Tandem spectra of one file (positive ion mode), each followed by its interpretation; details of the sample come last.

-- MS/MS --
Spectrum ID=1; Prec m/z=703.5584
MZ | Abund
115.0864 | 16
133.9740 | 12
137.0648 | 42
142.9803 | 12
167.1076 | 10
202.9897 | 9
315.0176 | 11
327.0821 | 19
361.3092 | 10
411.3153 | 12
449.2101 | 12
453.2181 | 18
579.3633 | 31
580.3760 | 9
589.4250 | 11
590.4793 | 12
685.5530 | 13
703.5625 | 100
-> Best ion formula, uncertain: C40H76N2NaO6+. Another ion of the same compound would help confirm this. Retention time: 12.0 min.

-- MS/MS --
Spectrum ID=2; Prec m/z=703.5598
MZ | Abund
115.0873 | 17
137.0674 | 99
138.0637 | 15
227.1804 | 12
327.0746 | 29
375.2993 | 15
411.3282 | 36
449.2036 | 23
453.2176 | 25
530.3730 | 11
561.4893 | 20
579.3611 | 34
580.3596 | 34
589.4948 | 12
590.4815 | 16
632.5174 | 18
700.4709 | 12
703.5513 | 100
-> Fragments with one fitting formula: 115.0873 C5H11N2O+. Formula: undetermined. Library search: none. Retention time: 12.0 min.

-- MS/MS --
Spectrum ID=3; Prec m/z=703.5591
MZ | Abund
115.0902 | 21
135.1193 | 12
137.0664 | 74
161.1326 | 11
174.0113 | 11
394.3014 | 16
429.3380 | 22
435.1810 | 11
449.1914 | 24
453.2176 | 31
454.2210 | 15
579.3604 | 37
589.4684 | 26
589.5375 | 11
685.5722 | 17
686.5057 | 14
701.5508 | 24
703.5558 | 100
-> Best ion formula, uncertain: C40H76N2NaO6+. Another ion of the same compound would help confirm this. Retention time: 12.0 min.

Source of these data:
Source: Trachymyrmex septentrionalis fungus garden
Mass spectrometer: maXis
Study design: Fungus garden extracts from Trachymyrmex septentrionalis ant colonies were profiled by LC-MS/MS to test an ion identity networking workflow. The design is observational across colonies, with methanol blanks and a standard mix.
Material: fungus garden
Extract: dichloromethane-methanol 2:1
Latitude and longitude as deposited: 34.92 N, 79.35 W
Method: reverse phase C18, ESI positive, maXis Q-TOF
Study: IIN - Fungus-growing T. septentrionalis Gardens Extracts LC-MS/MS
Tags: Trachymyrmex septentrionalis, Fungus-growing ants
MassIVE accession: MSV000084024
